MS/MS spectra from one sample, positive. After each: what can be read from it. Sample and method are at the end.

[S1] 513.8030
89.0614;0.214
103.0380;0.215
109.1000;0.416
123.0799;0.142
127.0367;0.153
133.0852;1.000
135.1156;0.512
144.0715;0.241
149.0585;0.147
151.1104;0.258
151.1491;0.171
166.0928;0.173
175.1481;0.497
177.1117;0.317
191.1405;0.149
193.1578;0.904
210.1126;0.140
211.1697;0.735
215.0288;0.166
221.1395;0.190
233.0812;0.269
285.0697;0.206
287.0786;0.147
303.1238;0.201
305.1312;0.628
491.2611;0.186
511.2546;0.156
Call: Small ions: 151.1491 C11H19+, 103.0380 C4H7O3+, 89.0614 C4H9O2+. Often a marker: 89.0614 (polyethylene glycol unit); isomers are possible. Observed at 3.9 min.

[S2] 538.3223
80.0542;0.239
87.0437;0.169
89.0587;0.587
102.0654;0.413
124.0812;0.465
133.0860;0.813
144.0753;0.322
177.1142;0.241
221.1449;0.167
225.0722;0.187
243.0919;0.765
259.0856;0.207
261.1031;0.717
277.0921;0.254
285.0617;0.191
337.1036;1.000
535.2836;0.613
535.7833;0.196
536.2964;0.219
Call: Small ions: 144.0753 C5H10N3O2+, 89.0587 C4H9O2+, 87.0437 C4H7O2+. Often a marker: 89.0587 (polyethylene glycol unit); isomers are possible. Observed at 4.0 min.

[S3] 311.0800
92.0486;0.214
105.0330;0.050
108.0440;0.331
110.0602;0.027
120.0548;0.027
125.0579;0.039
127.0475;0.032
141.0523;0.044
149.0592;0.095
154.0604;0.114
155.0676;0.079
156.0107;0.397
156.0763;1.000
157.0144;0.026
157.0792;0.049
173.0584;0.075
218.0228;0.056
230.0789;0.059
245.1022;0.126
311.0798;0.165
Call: [M+H]+ of C12H14N4O4S, probably Sulfadimethoxine, COc1cc(NS(=O)(=O)c2ccc(N)cc2)nc(OC)n1. Observed at 3.9 min.
Ranked candidates for C12H14N4O4S [M+H]+: Sulfadimethoxine, COc1cc(NS(=O)(=O)c2ccc(N)cc2)nc(OC)n1, p=78%; sulphamoprine, COc1cc(OC)nc(NS(=O)(=O)c2ccc(N)cc2)n1, p=9%; Sulfadoxine, COc1ncnc(NS(=O)(=O)c2ccc(N)cc2)c1OC, p=5%; not listed, p=8%

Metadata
Sample origin: Homo sapiens
Mass spectrometer: maXis
Preparation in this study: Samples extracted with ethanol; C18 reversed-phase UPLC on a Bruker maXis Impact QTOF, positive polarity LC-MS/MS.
Method: C18 RP-UPLC maXis Impact positive mode
Clinical group: healthy late preterm infant
Material: skin swab
Keywords: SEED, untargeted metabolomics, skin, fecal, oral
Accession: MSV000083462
